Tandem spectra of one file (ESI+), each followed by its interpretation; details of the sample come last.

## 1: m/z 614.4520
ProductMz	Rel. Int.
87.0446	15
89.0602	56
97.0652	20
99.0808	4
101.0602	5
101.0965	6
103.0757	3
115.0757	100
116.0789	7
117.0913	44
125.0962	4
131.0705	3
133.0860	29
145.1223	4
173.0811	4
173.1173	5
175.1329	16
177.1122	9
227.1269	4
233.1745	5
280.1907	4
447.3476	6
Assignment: Fragments with one fitting formula: 117.0913 C6H13O2+, 115.0757 C6H11O2+, 101.0965 C6H13O+, 101.0602 C5H9O2+, 97.0652 C6H9O+, 89.0602 C4H9O2+, 87.0446 C4H7O2+. Commonly read as 89.0602 (polyethylene glycol unit), though other structures fit. Eluted at 282 s.

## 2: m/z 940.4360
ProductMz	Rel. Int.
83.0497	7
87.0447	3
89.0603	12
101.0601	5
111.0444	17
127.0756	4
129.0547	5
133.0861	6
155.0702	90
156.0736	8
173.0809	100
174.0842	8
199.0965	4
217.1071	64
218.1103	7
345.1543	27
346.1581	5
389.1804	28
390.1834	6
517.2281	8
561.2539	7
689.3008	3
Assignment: Fragments with one fitting formula: 111.0444 C6H7O2+, 101.0601 C5H9O2+, 89.0603 C4H9O2+, 83.0497 C5H7O+. Eluted at 282 s.

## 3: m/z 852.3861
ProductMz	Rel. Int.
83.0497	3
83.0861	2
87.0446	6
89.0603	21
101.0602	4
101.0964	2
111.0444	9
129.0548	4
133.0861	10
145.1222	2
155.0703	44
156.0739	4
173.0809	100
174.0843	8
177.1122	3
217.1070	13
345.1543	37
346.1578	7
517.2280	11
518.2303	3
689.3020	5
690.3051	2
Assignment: Fragments with one fitting formula: 111.0444 C6H7O2+, 89.0603 C4H9O2+, 87.0446 C4H7O2+. Commonly read as 89.0603 (polyethylene glycol unit), though other structures fit. Eluted at 282 s.

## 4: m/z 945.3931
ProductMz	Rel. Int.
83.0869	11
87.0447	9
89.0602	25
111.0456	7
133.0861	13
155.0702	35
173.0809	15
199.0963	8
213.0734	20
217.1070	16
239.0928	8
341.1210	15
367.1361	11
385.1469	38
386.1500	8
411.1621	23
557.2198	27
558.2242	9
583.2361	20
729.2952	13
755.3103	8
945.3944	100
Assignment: Fragments with one fitting formula: 89.0602 C4H9O2+, 87.0447 C4H7O2+. Commonly read as 89.0602 (polyethylene glycol unit), though other structures fit. Eluted at 283 s.

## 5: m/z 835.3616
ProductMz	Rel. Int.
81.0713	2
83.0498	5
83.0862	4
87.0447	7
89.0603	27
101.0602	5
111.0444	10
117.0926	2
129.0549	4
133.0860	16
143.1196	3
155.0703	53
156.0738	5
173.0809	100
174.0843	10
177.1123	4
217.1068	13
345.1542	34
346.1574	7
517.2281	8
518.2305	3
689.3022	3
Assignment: Fragments with one fitting formula: 111.0444 C6H7O2+, 101.0602 C5H9O2+, 89.0603 C4H9O2+, 87.0447 C4H7O2+. Commonly read as 89.0603 (polyethylene glycol unit), though other structures fit. Eluted at 283 s.

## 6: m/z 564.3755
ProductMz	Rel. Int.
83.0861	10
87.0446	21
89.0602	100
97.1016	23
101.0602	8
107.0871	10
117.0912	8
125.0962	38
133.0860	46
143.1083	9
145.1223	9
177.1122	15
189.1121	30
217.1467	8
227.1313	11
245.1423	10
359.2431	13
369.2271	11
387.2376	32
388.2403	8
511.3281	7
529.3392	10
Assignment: C28H54NO10+; most likely C28H50O10 as [M+NH4]+. No structure assigned. A better scan would help confirm this. Eluted at 284 s.
Peaks:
- 83.0861 C6H11+
- 87.0446 C4H7O2+
- 89.0602 C4H9O2+
- 97.1016 C7H13+
- 101.0602 C5H9O2+
- 117.0912 C6H13O2+
- 125.0962 C8H13O+
- 145.1223 C8H17O2+
- 177.1122 C8H17O4+
- 189.1121 C9H17O4+
- 227.1313 C15H17NO+•
- 245.1423 C15H19NO2+•
- 359.2431 C19H35O6+
- 387.2376 C20H35O7+
- 511.3281 C28H47O8+ (loss of 2 H2O + NH3)
- 529.3392 C28H49O9+ (loss of H2O + NH3)

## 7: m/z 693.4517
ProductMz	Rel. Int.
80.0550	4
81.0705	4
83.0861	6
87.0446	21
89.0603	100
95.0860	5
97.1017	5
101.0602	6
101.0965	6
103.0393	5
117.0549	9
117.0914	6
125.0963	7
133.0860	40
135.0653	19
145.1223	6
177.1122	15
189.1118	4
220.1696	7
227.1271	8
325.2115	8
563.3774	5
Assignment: Fragments with one fitting formula: 145.1223 C8H17O2+, 125.0963 C8H13O+, 117.0914 C6H13O2+, 117.0549 C5H9O3+, 101.0965 C6H13O+, 101.0602 C5H9O2+, 89.0603 C4H9O2+, 87.0446 C4H7O2+, 83.0861 C6H11+. Commonly read as 89.0603 (polyethylene glycol unit), though other structures fit. Eluted at 284 s.

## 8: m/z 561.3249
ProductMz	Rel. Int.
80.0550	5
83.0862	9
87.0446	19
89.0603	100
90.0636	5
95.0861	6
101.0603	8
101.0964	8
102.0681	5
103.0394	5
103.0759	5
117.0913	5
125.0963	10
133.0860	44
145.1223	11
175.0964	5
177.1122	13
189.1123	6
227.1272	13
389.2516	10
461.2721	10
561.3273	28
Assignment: Best ion formula, uncertain: C28H49O11+. Eluted at 284 s.
Peaks:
- 83.0862 C6H11+
- 87.0446 C4H7O2+
- 89.0603 C4H9O2+
- 95.0861 C7H11+
- 101.0603 C5H9O2+
- 101.0964 C6H13O+
- 103.0394 C4H7O3+
- 103.0759 C5H11O2+
- 117.0913 C6H13O2+
- 125.0963 C8H13O+
- 145.1223 C8H17O2+
- 175.0964 C8H15O4+
- 177.1122 C8H17O4+
- 189.1123 C9H17O4+
- 227.1272 C12H19O4+
- 561.3273 precursor

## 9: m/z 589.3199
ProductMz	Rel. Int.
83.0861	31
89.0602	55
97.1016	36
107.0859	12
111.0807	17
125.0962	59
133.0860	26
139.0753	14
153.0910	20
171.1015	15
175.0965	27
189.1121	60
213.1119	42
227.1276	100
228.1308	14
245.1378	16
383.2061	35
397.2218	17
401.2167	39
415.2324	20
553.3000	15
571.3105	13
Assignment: Best ion formula, uncertain: C29H49O12+. Eluted at 286 s.
Peaks:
- 83.0861 C6H11+
- 89.0602 C4H9O2+
- 97.1016 C7H13+
- 107.0859 C8H11+
- 111.0807 C7H11O+
- 125.0962 C8H13O+
- 139.0753 C8H11O2+
- 153.0910 C9H13O2+
- 171.1015 C9H15O3+
- 175.0965 C8H15O4+
- 189.1121 C9H17O4+
- 213.1119 C11H17O4+
- 227.1276 C12H19O4+
- 245.1378 C12H21O5+
- 383.2061 C20H31O7+
- 397.2218 C21H33O7+
- 401.2167 C20H33O8+
- 415.2324 C21H35O8+
- 553.3000 C29H45O10+ (loss of 2 H2O)
- 571.3105 C29H47O11+ (loss of H2O)

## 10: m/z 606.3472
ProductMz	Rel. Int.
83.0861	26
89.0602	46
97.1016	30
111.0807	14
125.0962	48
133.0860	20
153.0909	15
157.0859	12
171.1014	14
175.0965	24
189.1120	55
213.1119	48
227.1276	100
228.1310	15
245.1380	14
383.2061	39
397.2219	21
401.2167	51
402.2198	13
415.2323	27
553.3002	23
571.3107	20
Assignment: Best ion formula, uncertain: C29H52NO12+. Eluted at 286 s.
Peaks:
- 83.0861 C6H11+
- 89.0602 C4H9O2+
- 97.1016 C7H13+
- 111.0807 C7H11O+
- 125.0962 C8H13O+
- 153.0909 C9H13O2+
- 157.0859 C8H13O3+
- 171.1014 C9H15O3+
- 175.0965 C8H15O4+
- 189.1120 C9H17O4+
- 213.1119 C11H17O4+
- 227.1276 C12H19O4+
- 245.1380 C12H21O5+
- 383.2061 C20H31O7+
- 397.2219 C21H33O7+
- 401.2167 C20H33O8+
- 415.2323 C21H35O8+
- 553.3002 C29H45O10+ (loss of 2 H2O + NH3)
- 571.3107 C29H47O11+ (loss of H2O + NH3)

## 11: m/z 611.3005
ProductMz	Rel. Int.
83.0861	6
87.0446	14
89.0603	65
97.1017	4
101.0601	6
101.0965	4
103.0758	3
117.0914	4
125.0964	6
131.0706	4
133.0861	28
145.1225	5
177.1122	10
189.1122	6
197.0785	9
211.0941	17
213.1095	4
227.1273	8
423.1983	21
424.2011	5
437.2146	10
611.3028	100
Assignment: Best ion formula, uncertain: C29H48NaO12+. Eluted at 286 s.
Peaks:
- 83.0861 C6H11+
- 87.0446 C4H7O2+
- 89.0603 C4H9O2+
- 97.1017 C7H13+
- 101.0601 C5H9O2+
- 101.0965 C6H13O+
- 103.0758 C5H11O2+
- 117.0914 C6H13O2+
- 125.0964 C8H13O+
- 131.0706 C6H11O3+
- 145.1225 C8H17O2+
- 177.1122 C8H17O4+
- 189.1122 C9H17O4+
- 197.0785 C8H14NaO4+
- 211.0941 C9H16NaO4+
- 213.1095 C9H18NaO4+
- 227.1273 C12H19O4+
- 423.1983 C20H32NaO8+
- 437.2146 C21H34NaO8+
- 611.3028 precursor

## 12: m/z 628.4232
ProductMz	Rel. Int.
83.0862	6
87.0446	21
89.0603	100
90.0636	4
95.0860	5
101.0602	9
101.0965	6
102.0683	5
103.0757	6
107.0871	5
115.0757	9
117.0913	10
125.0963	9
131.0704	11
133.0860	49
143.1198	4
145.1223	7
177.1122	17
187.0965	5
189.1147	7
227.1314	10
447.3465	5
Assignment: Best ion formula, uncertain: C30H62NO12+. Another ion of the same compound would help confirm this. Eluted at 286 s.
Peaks:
- 83.0862 C6H11+
- 87.0446 C4H7O2+
- 89.0603 C4H9O2+
- 95.0860 C7H11+
- 101.0602 C5H9O2+
- 101.0965 C6H13O+
- 103.0757 C5H11O2+
- 115.0757 C6H11O2+
- 117.0913 C6H13O2+
- 125.0963 C8H13O+
- 131.0704 C6H11O3+
- 145.1223 C8H17O2+
- 177.1122 C8H17O4+
- 187.0965 C9H15O4+
- 227.1314 C15H17NO+•
- 447.3465 C28H47O4+

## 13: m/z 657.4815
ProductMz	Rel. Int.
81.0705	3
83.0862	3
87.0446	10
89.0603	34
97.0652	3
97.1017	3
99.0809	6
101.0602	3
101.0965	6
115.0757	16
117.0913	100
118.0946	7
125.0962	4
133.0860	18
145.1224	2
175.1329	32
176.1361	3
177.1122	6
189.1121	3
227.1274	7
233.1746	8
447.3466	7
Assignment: Likely PPG (11), CC(O)COC(C)COC(C)COC(C)COC(C)COC(C)COC(C)COC(C)COC(C)COC(C)COC(C)CO (C33H68O12, [M+H]+). Likely class: Organooxygen compounds. A better scan would help confirm this. Eluted at 286 s.
Peaks:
- 87.0446 C4H7O2+
- 89.0603 C4H9O2+ (*COC(C)CO)
- 99.0809 C6H11O+
- 101.0965 C6H13O+
- 115.0757 C6H11O2+
- 117.0913 C6H13O2+
- 125.0962 C8H13O+
- 175.1329 C9H19O3+
- 177.1122 C8H17O4+
- 227.1274 C12H19O4+
- 233.1746 C12H25O4+
Candidates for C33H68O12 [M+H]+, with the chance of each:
- PPG (11), CC(O)COC(C)COC(C)COC(C)COC(C)COC(C)COC(C)COC(C)COC(C)COC(C)COC(C)CO, p=74%
- none of these, p=26%

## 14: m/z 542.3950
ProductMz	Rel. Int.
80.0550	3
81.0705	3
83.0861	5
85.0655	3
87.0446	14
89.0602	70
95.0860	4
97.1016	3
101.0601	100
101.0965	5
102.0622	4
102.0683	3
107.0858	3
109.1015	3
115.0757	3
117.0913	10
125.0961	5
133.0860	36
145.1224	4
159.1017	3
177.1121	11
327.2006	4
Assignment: Fragments with one fitting formula: 117.0913 C6H13O2+, 101.0601 C5H9O2+, 89.0602 C4H9O2+, 87.0446 C4H7O2+, 83.0861 C6H11+. Commonly read as 89.0602 (polyethylene glycol unit), though other structures fit. Eluted at 287 s.

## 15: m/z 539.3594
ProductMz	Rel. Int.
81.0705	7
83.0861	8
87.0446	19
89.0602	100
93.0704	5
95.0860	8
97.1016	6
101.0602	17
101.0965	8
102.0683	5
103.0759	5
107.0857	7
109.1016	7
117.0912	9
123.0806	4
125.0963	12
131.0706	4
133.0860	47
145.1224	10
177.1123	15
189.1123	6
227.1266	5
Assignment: Best ion formula, uncertain: C30H51O8+. Another ion of the same compound would help confirm this. Eluted at 287 s.
Peaks:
- 81.0705 C6H9+
- 83.0861 C6H11+
- 87.0446 C4H7O2+
- 93.0704 C7H9+
- 95.0860 C7H11+
- 97.1016 C7H13+
- 101.0602 C5H9O2+
- 101.0965 C6H13O+
- 103.0759 C5H11O2+
- 107.0857 C8H11+
- 109.1016 C8H13+
- 117.0912 C6H13O2+
- 123.0806 C8H11O+
- 125.0963 C8H13O+
- 131.0706 C6H11O3+
- 145.1224 C8H17O2+
- 189.1123 C9H17O4+

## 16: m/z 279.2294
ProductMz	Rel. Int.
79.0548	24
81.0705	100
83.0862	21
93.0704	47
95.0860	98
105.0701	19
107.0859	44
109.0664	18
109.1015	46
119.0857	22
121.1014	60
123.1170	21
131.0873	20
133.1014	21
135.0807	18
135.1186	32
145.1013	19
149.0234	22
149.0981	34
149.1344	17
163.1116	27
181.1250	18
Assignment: Fragments with one fitting formula: 83.0862 C6H11+, 79.0548 C6H7+. Eluted at 287 s.

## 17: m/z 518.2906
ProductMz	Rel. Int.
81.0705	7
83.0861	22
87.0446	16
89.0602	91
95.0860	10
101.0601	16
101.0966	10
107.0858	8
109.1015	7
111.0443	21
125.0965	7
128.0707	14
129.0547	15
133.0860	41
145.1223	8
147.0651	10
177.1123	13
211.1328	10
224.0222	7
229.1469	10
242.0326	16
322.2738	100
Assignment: Fragments with one fitting formula: 129.0547 C6H9O3+, 128.0707 C6H10NO2+, 125.0965 C8H13O+, 111.0443 C6H7O2+, 109.1015 C8H13+, 107.0858 C8H11+, 101.0966 C6H13O+, 101.0601 C5H9O2+, 95.0860 C7H11+, 89.0602 C4H9O2+, 87.0446 C4H7O2+, 83.0861 C6H11+, 81.0705 C6H9+. Commonly read as 89.0602 (polyethylene glycol unit), though other structures fit. Eluted at 288 s.

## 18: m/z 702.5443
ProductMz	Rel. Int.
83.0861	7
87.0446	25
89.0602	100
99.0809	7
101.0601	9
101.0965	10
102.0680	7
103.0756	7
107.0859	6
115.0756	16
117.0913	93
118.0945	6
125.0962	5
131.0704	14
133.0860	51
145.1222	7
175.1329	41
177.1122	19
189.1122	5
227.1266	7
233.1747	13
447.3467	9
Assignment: Fragments with one fitting formula: 131.0704 C6H11O3+, 125.0962 C8H13O+, 117.0913 C6H13O2+, 115.0756 C6H11O2+, 107.0859 C8H11+, 103.0756 C5H11O2+, 101.0965 C6H13O+, 101.0601 C5H9O2+, 99.0809 C6H11O+, 89.0602 C4H9O2+, 87.0446 C4H7O2+, 83.0861 C6H11+. Commonly read as 89.0602 (polyethylene glycol unit), though other structures fit. Eluted at 288 s.

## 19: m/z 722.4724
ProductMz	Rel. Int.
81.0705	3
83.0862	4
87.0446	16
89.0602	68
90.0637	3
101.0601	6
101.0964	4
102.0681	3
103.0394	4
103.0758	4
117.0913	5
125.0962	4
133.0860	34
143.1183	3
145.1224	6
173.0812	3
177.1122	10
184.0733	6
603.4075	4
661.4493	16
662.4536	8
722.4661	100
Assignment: Tentative formulas, best first: C40H69NO8P+ (97% of fragment height). Fragments with one fitting formula: 145.1224 C8H17O2+, 125.0962 C8H13O+, 117.0913 C6H13O2+, 103.0758 C5H11O2+, 103.0394 C4H7O3+, 101.0964 C6H13O+, 101.0601 C5H9O2+, 89.0602 C4H9O2+, 87.0446 C4H7O2+, 83.0862 C6H11+. Commonly read as 89.0602 (polyethylene glycol unit), though other structures fit. Eluted at 288 s.

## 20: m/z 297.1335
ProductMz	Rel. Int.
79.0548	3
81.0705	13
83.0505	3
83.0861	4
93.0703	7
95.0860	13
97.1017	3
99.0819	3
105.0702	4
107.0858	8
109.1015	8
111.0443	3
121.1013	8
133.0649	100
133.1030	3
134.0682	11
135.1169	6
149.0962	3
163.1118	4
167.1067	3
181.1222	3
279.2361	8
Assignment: C15H21O6+; most likely C15H20O6 as [M+H]+. No structure assigned. Eluted at 288 s.
Peaks:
- 81.0705 C6H9+
- 93.0703 C7H9+
- 95.0860 C7H11+
- 105.0702 C8H9+
- 107.0858 C8H11+
- 109.1015 C8H13+
- 121.1013 C9H13+
- 133.0649 C9H9O+
- 135.1169 C10H15+
- 163.1118 C11H15O+

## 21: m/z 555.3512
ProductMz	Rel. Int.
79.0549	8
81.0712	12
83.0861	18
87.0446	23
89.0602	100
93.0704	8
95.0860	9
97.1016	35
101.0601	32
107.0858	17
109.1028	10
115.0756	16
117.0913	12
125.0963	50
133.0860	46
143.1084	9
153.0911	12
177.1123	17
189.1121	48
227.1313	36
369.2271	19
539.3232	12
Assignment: Tentative formulas, best first: C30H51O9+ (84% of fragment height). Fragments with one fitting formula: 125.0963 C8H13O+, 117.0913 C6H13O2+, 115.0756 C6H11O2+, 107.0858 C8H11+, 101.0601 C5H9O2+, 97.1016 C7H13+, 95.0860 C7H11+, 93.0704 C7H9+, 89.0602 C4H9O2+, 87.0446 C4H7O2+, 83.0861 C6H11+, 79.0549 C6H7+. Commonly read as 89.0602 (polyethylene glycol unit), though other structures fit. Eluted at 288 s.

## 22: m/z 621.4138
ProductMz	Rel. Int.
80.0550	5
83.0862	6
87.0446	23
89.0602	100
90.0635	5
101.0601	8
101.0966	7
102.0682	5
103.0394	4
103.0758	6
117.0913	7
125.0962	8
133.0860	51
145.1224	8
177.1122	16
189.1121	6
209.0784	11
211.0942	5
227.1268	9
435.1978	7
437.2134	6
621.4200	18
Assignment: Fragments with one fitting formula: 145.1224 C8H17O2+, 125.0962 C8H13O+, 117.0913 C6H13O2+, 103.0758 C5H11O2+, 101.0966 C6H13O+, 101.0601 C5H9O2+, 89.0602 C4H9O2+, 87.0446 C4H7O2+, 83.0862 C6H11+. Commonly read as 89.0602 (polyethylene glycol unit), though other structures fit. Eluted at 289 s.

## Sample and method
Listed for the study as a whole: Homo sapiens, environmental samples
MS platform: Orbitrap (Q-Exactive)
Preparation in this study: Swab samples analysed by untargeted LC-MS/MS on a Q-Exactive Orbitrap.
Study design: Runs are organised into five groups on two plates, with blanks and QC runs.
Run details: material: swab
